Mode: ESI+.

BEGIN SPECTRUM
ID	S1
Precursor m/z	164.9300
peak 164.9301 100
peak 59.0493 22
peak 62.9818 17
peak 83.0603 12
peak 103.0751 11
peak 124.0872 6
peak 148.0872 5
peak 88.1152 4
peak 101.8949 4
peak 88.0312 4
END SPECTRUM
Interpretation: No annotation. Observed at 13.4 min.

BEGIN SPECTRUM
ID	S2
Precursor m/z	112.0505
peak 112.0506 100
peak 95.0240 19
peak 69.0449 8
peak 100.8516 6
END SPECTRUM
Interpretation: [M+H]+ of C4H5N3O; a weak lead is Cytosine, N=c1ccnc(O)[nH]1 or something close to it. (p = 0.52). Observed at 13.4 min.
Peak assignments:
m/z 69.0449 C3H5N2+
m/z 95.0240 C4H3N2O+
m/z 112.0506 C4H6N3O+ precursor
Structure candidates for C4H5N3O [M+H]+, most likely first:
Cytosine, N=c1ccnc(O)[nH]1 0.48
Imexon, NC1=NC(=O)N2CC12 0.08
none of these 0.44

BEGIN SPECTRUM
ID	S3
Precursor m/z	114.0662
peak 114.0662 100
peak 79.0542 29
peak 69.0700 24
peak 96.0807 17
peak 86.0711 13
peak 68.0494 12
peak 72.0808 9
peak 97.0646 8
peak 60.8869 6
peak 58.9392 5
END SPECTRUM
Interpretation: Ion formula probably C4H8N3O+. This spectrum alone may not be enough to confirm it. Observed at 13.4 min.

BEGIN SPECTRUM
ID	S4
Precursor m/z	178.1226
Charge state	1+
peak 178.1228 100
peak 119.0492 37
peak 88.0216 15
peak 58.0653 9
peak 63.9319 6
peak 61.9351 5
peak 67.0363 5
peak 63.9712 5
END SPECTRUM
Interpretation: C11H16NO+; most likely C11H15NO as [M+H]+. No structure assigned. A better scan would help confirm this. (p = 0.86). Observed at 13.4 min.
Peak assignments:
m/z 58.0653 C3H8N+
m/z 119.0492 C8H7O+
m/z 178.1228 C11H16NO+ precursor

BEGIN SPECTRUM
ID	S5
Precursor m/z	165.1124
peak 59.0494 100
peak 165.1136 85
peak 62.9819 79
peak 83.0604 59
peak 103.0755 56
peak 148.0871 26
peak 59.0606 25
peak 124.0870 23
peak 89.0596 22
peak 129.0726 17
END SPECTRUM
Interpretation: The ion is C7H17O4+. Observed at 13.5 min.

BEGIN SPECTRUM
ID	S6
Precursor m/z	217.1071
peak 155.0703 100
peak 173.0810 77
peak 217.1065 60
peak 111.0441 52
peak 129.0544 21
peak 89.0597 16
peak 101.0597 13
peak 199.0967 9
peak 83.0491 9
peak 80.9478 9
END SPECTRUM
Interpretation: [M+H]+ of C10H16O5; a weak lead is Lactone G (AA-DEG), O=C1CCCCC(=O)OCCOCCO1 or something close to it. (p = 0.61). Observed at 13.5 min.
Peak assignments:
m/z 83.0491 C5H7O+
m/z 89.0597 C4H9O2+
m/z 101.0597 C5H9O2+
m/z 111.0441 C6H7O2+
m/z 129.0544 C6H9O3+
m/z 155.0703 C8H11O3+
m/z 173.0810 C8H13O4+
m/z 199.0967 C10H15O4+
m/z 217.1065 C10H17O5+ precursor
Structure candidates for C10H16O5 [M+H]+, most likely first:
Lactone G (AA-DEG), O=C1CCCCC(=O)OCCOCCO1 0.33
none of these 0.67

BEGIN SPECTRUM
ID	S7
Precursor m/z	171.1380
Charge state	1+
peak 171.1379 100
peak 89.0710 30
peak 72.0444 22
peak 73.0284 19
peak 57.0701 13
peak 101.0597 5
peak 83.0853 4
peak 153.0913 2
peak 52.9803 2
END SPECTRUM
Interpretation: C10H19O2+; most likely C10H18O2 as [M+H]+. No structure assigned. Observed at 13.5 min.

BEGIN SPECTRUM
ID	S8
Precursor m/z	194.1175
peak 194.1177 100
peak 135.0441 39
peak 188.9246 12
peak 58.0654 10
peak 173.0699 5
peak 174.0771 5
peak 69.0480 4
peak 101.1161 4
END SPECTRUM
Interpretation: Tentatively (4-carboxyphenyl)methyl-trimethylazanium, C[N+](C)(C)Cc1ccc(C(=O)O)cc1 (C11H16NO2, [M]+). (p = 0.64). Observed at 13.5 min.
Peak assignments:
m/z 58.0654 C3H8N+
m/z 135.0441 C8H7O2+
m/z 194.1177 C11H16NO2+ precursor
Structure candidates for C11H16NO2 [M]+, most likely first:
(4-carboxyphenyl)methyl-trimethylazanium, C[N+](C)(C)Cc1ccc(C(=O)O)cc1 0.64
(3-carboxyphenyl)methyl-trimethylazanium, C[N+](C)(C)Cc1cccc(C(=O)O)c1 0.03
none of these 0.33

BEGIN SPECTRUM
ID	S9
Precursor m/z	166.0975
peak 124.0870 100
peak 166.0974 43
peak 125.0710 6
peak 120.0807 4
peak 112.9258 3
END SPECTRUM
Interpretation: C8H12N3O+; most likely C8H11N3O as [M+H]+. No structure assigned. (p = 0.85). Observed at 13.5 min.
Peak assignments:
m/z 124.0870 C6H10N3+
m/z 125.0710 C6H9N2O+
m/z 166.0974 C8H12N3O+ precursor

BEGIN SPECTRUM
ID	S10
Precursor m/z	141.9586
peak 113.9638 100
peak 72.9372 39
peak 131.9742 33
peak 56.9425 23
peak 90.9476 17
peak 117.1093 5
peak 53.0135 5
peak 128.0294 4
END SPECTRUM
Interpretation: Reads as inorganic or metal-containing ion. (p = 0.80). Observed at 13.5 min.

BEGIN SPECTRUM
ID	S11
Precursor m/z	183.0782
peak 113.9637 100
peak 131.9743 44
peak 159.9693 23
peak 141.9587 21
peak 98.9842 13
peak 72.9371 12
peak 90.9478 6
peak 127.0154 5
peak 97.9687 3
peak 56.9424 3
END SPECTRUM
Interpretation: The ion is C11H12NaO+. Another ion of the same compound would help confirm this. Some main peaks are unassigned, so the spectrum may be mixed. Observed at 13.6 min.

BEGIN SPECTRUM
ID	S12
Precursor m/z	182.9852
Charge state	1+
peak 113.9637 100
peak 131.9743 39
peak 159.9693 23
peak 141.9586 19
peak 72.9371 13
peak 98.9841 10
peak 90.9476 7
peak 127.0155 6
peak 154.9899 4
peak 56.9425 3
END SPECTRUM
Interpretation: Reads as inorganic or metal-containing ion. (p = 0.80). Observed at 13.6 min.

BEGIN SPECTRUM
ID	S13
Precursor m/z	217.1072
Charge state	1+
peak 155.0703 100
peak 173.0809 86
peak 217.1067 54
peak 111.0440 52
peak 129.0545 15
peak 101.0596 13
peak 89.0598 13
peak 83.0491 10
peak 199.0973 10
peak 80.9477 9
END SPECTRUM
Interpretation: [M+H]+ of C10H16O5; a weak lead is Lactone G (AA-DEG), O=C1CCCCC(=O)OCCOCCO1 or something close to it. (p = 0.61). Observed at 13.6 min.
Peak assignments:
m/z 83.0491 C5H7O+
m/z 89.0598 C4H9O2+
m/z 101.0596 C5H9O2+
m/z 111.0440 C6H7O2+
m/z 129.0545 C6H9O3+
m/z 155.0703 C8H11O3+
m/z 173.0809 C8H13O4+
m/z 199.0973 C10H15O4+
m/z 217.1067 C10H17O5+ precursor
Structure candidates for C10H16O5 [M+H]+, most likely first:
Lactone G (AA-DEG), O=C1CCCCC(=O)OCCOCCO1 0.34
none of these 0.66

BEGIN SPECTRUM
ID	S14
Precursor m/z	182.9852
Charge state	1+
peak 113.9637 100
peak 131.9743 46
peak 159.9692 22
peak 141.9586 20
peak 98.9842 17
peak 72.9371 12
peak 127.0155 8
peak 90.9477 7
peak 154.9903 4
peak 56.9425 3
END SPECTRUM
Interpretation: Reads as inorganic or metal-containing ion. (p = 0.80). Observed at 13.7 min.

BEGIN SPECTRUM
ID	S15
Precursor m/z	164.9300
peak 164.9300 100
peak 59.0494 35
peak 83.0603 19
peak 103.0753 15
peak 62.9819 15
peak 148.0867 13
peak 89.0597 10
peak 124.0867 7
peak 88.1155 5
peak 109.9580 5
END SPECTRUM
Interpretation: No confident match or formula. Observed at 13.7 min.

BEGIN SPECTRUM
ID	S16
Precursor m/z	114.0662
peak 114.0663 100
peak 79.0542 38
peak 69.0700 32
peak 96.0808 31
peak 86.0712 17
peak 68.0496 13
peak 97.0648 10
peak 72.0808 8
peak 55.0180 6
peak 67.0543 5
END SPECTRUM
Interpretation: The ion is C4H8N3O+. Observed at 13.7 min.

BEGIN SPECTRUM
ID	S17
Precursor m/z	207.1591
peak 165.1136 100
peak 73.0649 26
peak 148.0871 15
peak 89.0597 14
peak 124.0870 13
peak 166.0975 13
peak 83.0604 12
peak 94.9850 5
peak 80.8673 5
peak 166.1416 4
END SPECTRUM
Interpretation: C10H23O4+; most likely C10H22O4 as [M+H]+. No structure assigned. Observed at 13.8 min.

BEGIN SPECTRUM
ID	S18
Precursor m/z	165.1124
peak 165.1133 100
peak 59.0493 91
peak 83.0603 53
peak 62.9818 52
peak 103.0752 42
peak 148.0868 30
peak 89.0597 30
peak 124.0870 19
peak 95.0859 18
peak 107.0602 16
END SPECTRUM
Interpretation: The ion is C7H17O4+. Observed at 13.8 min.

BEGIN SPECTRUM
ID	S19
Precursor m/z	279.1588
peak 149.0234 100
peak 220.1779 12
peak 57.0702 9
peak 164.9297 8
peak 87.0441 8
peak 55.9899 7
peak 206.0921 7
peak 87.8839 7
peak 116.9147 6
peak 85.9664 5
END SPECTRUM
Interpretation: [M+H]+ of C16H22O4; a weak lead is Dibutyl phthalate, CCCCOC(=O)c1ccccc1C(=O)OCCCC or something close to it. (p = 0.53). Observed at 13.9 min.
Peak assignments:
m/z 57.0702 C4H9+
m/z 87.0441 C4H7O2+
m/z 149.0234 C8H5O3+
Structure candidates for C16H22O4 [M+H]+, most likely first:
Dibutyl phthalate, CCCCOC(=O)c1ccccc1C(=O)OCCCC 0.53
Diisobutyl phthalate, CC(C)COC(=O)c1ccccc1C(=O)OCC(C)C 0.07
Octyl hydrogen phthalate, CCCCCCCCOC(=O)c1ccccc1C(=O)O 0.03
none of these 0.37

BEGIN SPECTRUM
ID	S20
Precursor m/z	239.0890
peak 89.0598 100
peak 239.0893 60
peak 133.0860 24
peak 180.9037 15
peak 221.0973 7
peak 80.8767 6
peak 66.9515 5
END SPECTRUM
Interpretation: C10H16NaO5+; most likely C10H16O5 as [M+Na]+. No structure assigned. (p = 0.71). Observed at 13.9 min.
Peak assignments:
m/z 89.0598 C4H9O2+
m/z 133.0860 C6H13O3+
m/z 239.0893 C10H16NaO5+ precursor

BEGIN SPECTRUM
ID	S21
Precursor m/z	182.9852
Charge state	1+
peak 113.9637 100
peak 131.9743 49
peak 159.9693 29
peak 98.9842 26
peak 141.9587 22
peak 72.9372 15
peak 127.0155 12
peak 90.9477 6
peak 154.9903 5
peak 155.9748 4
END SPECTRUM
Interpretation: Reads as inorganic or metal-containing ion. (p = 0.80). Observed at 13.9 min.

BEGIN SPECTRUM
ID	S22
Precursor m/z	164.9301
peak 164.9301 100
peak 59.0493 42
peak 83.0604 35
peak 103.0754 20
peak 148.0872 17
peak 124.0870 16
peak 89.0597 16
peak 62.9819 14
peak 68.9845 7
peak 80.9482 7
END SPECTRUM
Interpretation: Unknown. Observed at 13.9 min.

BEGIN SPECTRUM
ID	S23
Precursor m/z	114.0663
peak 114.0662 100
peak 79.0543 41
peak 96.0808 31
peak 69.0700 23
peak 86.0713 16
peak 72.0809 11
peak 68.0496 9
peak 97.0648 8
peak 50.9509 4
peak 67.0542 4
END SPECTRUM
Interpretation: The ion is C4H8N3O+. A better scan would help confirm this. Observed at 13.9 min.

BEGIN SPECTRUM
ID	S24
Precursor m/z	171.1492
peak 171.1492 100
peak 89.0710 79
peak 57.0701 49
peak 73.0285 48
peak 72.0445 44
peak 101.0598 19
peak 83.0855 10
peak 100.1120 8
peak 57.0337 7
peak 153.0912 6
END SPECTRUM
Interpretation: C9H19N2O+; most likely C9H18N2O as [M+H]+. No structure assigned. (p = 0.89). Observed at 13.9 min.
Peak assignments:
m/z 57.0337 C3H5O+
m/z 57.0701 C4H9+
m/z 72.0445 C3H6NO+
m/z 83.0855 C6H11+
m/z 89.0710 C3H9N2O+
m/z 100.1120 C6H14N+
m/z 171.1492 C9H19N2O+ precursor
Structure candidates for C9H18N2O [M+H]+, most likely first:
3-Cyclohexyl-1,1-dimethylurea, CN(C)C(=O)NC1CCCCC1 0.14
none of these 0.86

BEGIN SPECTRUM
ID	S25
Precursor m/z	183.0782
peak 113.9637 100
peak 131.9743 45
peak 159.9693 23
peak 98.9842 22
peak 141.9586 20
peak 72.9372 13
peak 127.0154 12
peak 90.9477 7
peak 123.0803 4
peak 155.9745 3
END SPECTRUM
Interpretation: Ion formula probably C6H16O4P+. Some main peaks are unassigned, so the spectrum may be mixed. Observed at 13.9 min.

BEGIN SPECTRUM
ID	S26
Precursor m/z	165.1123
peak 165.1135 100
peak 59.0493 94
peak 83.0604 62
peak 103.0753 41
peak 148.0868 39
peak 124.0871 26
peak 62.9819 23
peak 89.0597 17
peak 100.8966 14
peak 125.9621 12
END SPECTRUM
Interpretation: The ion is C7H17O4+. Observed at 13.9 min.

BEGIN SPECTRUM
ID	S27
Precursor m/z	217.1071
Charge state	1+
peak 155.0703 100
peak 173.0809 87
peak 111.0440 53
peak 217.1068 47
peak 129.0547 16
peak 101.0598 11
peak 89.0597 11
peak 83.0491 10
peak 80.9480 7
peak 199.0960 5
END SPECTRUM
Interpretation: [M+H]+ of C10H16O5; a weak lead is Lactone G (AA-DEG), O=C1CCCCC(=O)OCCOCCO1 or something close to it. (p = 0.61). Observed at 13.9 min.
Peak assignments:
m/z 83.0491 C5H7O+
m/z 89.0597 C4H9O2+
m/z 101.0598 C5H9O2+
m/z 111.0440 C6H7O2+
m/z 129.0547 C6H9O3+
m/z 155.0703 C8H11O3+
m/z 173.0809 C8H13O4+
m/z 199.0960 C10H15O4+
m/z 217.1068 C10H17O5+ precursor
Structure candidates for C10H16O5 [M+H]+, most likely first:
Lactone G (AA-DEG), O=C1CCCCC(=O)OCCOCCO1 0.34
none of these 0.66

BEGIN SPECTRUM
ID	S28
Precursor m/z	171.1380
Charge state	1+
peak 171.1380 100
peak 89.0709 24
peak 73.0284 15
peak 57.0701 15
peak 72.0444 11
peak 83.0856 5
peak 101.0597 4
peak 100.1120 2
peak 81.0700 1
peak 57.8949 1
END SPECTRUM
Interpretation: C10H19O2+; most likely C10H18O2 as [M+H]+. No structure assigned. (p = 0.95). Observed at 14.0 min.
Peak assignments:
m/z 57.0701 C4H9+
m/z 73.0284 C3H5O2+
m/z 81.0700 C6H9+
m/z 83.0856 C6H11+
m/z 101.0597 C5H9O2+
m/z 171.1380 C10H19O2+ precursor
Structure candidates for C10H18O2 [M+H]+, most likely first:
3-hexenyl butyrate, CCC=CCCOC(=O)CCC 0.12
heptyl prop-2-enoate, C=CC(=O)OCCCCCCC 0.06
3Z-Hexenyl isobutyrate, CCC=CCCOC(=O)C(C)C 0.05
none of these 0.77

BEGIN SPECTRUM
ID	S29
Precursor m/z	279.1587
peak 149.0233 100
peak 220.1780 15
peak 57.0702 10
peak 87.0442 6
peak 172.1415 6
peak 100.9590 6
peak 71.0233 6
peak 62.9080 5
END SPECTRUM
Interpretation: [M+H]+ of C16H22O4; a weak lead is Dibutyl phthalate, CCCCOC(=O)c1ccccc1C(=O)OCCCC or something close to it. Class: Benzene and substituted derivatives. (p = 0.53). Observed at 14.0 min.
Peak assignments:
m/z 57.0702 C4H9+
m/z 87.0442 C4H7O2+
m/z 149.0233 C8H5O3+
Structure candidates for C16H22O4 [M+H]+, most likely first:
Dibutyl phthalate, CCCCOC(=O)c1ccccc1C(=O)OCCCC 0.53
Diisobutyl phthalate, CC(C)COC(=O)c1ccccc1C(=O)OCC(C)C 0.17
none of these 0.30

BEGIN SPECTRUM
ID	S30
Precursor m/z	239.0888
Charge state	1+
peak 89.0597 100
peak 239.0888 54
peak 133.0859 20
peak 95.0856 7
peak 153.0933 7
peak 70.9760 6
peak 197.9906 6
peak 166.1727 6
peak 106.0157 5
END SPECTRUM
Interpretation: C10H16NaO5+; most likely C10H16O5 as [M+Na]+. No structure assigned. A better scan would help confirm this. (p = 0.70). Observed at 14.0 min.
Peak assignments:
m/z 89.0597 C4H9O2+
m/z 95.0856 C7H11+
m/z 133.0859 C6H13O3+
m/z 239.0888 C10H16NaO5+ precursor

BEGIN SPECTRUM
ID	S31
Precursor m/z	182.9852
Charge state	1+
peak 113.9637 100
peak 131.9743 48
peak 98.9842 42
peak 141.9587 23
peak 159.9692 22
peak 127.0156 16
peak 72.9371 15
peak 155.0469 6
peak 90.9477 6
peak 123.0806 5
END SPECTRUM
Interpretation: Reads as inorganic or metal-containing ion. (p = 0.80). Observed at 14.0 min.

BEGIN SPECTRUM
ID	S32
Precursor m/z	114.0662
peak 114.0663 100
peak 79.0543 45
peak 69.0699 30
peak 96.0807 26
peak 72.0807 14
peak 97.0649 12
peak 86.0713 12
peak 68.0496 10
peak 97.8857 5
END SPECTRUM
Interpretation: The ion is C4H8N3O+. A better scan would help confirm this. Observed at 14.1 min.

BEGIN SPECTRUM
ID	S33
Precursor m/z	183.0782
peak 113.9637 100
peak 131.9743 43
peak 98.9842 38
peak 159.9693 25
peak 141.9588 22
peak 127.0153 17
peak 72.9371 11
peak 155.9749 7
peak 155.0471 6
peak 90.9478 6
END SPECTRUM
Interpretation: Ion formula probably C6H16O4P+. Some main peaks are unassigned, so the spectrum may be mixed. Observed at 14.1 min.

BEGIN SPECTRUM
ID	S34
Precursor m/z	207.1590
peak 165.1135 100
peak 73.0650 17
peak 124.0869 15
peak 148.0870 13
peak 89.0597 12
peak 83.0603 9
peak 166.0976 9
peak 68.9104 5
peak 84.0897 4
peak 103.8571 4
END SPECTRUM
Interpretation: C10H23O4+; most likely C10H22O4 as [M+H]+. No structure assigned. Observed at 14.1 min.

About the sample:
Source: Komagataella phaffii
MS platform: Q Exactive HF
This injection: method: HILIC BEH Amide, positive mode, Q Exactive HF, ddMS2
Title: Komagataella phaffii metabolites BEH Amide 10mM HCOONH4 17min
Repository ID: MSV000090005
